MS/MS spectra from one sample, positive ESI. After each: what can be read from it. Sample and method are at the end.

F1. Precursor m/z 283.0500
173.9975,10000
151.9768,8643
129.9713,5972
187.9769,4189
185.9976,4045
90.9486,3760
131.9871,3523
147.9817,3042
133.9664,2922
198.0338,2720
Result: Reads as inorganic or metal-containing ion. Estimated probability 0.80. RT = 24.5 min

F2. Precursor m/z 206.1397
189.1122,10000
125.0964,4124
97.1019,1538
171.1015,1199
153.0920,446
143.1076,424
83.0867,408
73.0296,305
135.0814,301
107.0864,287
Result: Composition C9H20NO4+; not identified further. RT = 24.6 min

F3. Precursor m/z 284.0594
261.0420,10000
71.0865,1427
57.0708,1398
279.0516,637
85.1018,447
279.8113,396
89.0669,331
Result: Reads as metal adduct ion. Estimated probability 0.56. RT = 24.8 min

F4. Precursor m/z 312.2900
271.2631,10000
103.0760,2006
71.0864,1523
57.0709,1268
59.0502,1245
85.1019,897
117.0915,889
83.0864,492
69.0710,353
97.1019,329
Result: Best ion formula, uncertain: C19H38NO2+. RT = 24.8 min

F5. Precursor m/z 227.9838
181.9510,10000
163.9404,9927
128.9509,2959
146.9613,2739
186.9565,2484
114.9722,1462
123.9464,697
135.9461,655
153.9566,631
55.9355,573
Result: Reads as inorganic or metal-containing ion. Estimated probability 0.80. RT = 24.8 min

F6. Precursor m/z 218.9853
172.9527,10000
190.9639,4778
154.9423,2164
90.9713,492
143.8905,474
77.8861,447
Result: Reads as inorganic or metal-containing ion. Estimated probability 0.80. RT = 24.9 min

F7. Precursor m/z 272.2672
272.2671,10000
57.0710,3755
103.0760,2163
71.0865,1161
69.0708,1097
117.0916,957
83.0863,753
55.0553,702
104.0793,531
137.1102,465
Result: Ion C17H35O2+, likely [M+H]+ of C17H34O2; structure open. Class: Fatty Acyls. What was isolated is the M+1 isotope of that ion. Estimated probability 0.89. RT = 25.1 min

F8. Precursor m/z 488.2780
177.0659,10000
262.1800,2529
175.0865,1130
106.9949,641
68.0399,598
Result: Tentative formulas, best first: C22H44NNaO7P+ 0.17. RT = 25.1 min

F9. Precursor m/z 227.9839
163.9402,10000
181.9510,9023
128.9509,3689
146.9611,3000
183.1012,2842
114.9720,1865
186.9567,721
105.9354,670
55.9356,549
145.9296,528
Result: Reads as inorganic or metal-containing ion. Estimated probability 0.80. RT = 25.6 min

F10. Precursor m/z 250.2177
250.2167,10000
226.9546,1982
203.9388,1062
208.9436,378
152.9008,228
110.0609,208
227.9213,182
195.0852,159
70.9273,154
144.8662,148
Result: Best ion formula, uncertain: C16H28NO+. The call may need more than this one scan. RT = 25.9 min

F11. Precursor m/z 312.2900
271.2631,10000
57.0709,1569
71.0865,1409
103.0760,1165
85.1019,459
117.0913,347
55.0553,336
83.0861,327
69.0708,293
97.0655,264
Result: Best ion formula, uncertain: C19H38NO2+. RT = 26.0 min

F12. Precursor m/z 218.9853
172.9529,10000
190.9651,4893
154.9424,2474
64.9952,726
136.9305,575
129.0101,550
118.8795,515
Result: Reads as inorganic or metal-containing ion. Estimated probability 0.80. RT = 26.2 min

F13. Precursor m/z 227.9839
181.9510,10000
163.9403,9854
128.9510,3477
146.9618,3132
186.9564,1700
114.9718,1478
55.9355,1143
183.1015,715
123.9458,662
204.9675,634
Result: Reads as inorganic or metal-containing ion. Estimated probability 0.80. RT = 26.5 min

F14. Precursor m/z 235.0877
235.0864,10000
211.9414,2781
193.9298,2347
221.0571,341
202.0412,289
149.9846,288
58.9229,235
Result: Reads as inorganic or metal-containing ion. This scan alone may not settle the call. Estimated probability 0.78. RT = 26.7 min

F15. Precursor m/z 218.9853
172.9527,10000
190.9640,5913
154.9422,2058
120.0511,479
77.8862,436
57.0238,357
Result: Reads as inorganic or metal-containing ion. Estimated probability 0.80. RT = 26.8 min

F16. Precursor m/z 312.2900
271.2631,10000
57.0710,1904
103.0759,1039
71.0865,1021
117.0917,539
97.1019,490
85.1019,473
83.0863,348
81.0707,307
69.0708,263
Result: Best ion formula, uncertain: C19H38NO2+. This ion alone may not settle the call. RT = 27.0 min

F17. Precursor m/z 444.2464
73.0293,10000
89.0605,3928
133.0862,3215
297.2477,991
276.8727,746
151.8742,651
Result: Ion C18H38NO11+, likely [M+NH4]+ of C18H34O11; structure open. Class: Carboxylic acids and derivatives. Estimated probability 0.80. RT = 27.0 min.
Structure candidates for C18H34O11 [M+NH4]+, most likely first: O=C(O)CCOCCOCCOCCOCCOCCOCCOCCC(=O)O, p=0.15; O=COCCOCCOCCOCCOCCOCCOCCOCCOC=O (in silico), p=0.14; none of these, p=0.71
Peaks: 133.0862 = C6H13O3+; 89.0605 = C4H9O2+; 73.0293 = C3H5O2+

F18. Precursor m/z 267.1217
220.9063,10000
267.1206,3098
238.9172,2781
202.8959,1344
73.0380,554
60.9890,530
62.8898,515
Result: Composition C12H20NaO5+; not identified further. This ion alone may not settle the call. Much of the strong signal is not assigned to this ion. RT = 27.1 min

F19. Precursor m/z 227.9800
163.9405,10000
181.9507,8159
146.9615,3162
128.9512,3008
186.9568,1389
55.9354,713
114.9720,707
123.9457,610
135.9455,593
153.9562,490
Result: Reads as inorganic or metal-containing ion. Estimated probability 0.80. RT = 27.1 min

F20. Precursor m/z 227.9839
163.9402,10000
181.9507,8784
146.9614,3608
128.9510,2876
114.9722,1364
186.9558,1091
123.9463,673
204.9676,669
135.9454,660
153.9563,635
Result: Reads as inorganic or metal-containing ion. Estimated probability 0.80. RT = 27.2 min

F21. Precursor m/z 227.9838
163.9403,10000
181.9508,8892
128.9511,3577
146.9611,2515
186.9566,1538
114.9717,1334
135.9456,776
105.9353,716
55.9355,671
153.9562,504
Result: Reads as inorganic or metal-containing ion. Estimated probability 0.80. RT = 27.8 min

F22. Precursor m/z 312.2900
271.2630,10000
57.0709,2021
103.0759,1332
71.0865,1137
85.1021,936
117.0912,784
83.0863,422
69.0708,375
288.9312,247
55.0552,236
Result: Best ion formula, uncertain: C19H38NO2+. RT = 28.0 min

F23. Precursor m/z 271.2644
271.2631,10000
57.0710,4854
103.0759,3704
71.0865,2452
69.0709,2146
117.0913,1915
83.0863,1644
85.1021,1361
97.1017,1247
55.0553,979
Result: Fragments with one fitting formula: 117.0913 C6H13O2+, 103.0759 C5H11O2+, 97.1017 C7H13+, 85.1021 C6H13+, 83.0863 C6H11+, 71.0865 C5H11+. RT = 28.0 min

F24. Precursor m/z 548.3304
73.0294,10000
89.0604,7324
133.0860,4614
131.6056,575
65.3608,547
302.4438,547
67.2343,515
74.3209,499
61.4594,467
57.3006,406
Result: Ion C23H50NO13+, likely [M+NH4]+ of C23H46O13; structure open. Class: Carboxylic acids and derivatives. Estimated probability 0.87. RT = 28.3 min.
Structure candidates for C23H46O13 [M+NH4]+, most likely first: O=COCCOCCOCCOCCOCCOCCOCCOCCOCCOCCOCCO (in silico), p=0.20; none of these, p=0.80
Peaks: 133.0860 = C6H13O3+; 89.0604 = C4H9O2+; 73.0294 = C3H5O2+

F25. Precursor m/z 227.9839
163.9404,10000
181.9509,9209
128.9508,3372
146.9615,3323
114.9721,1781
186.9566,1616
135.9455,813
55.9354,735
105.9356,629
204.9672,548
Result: Reads as inorganic or metal-containing ion. Estimated probability 0.80. RT = 28.7 min

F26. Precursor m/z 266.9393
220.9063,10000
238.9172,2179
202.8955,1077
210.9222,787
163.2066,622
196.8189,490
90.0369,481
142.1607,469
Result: Reads as inorganic or metal-containing ion. Estimated probability 0.80. RT = 28.9 min

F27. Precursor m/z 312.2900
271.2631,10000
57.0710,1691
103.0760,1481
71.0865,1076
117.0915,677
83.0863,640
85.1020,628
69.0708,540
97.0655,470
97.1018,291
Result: Best ion formula, uncertain: C19H38NO2+. RT = 28.9 min

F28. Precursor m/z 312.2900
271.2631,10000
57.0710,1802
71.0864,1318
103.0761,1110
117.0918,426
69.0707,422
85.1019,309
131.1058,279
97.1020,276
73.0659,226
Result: Best ion formula, uncertain: C19H38NO2+. RT = 29.3 min

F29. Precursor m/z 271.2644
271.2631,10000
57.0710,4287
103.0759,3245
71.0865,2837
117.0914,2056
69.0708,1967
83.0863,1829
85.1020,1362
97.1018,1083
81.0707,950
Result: Fragments with one fitting formula: 117.0914 C6H13O2+, 103.0759 C5H11O2+, 97.1018 C7H13+, 85.1020 C6H13+, 83.0863 C6H11+, 71.0865 C5H11+, 69.0708 C5H9+. RT = 29.4 min

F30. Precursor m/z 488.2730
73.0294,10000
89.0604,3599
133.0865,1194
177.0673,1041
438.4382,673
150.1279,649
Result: Best ion formula, uncertain: C20H42NO12+. Estimated probability 0.59. RT = 29.4 min.
Structure candidates for C20H38O12 [M+NH4]+, most likely first: O=COCCOCCOCCOCCOCCOCCOCCOCCOCCOC=O (in silico), p=0.12; O=C(O)CCOCCOCCOCCOCCOCCOCCOCCOCCC(=O)O, p=0.07; none of these, p=0.81
Peaks: 150.1279 = C10H16N+; 133.0865 = C6H13O3+; 89.0604 = C4H9O2+; 73.0294 = C3H5O2+

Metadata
Organism or sample type: Streptomyces coelicolor
Mass spectrometer: Diones UltiMate 3000
Study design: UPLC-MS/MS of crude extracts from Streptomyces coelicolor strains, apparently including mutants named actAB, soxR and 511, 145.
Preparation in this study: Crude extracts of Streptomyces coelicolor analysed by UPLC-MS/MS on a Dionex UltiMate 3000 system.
Data set: Streptomyces data August 2019
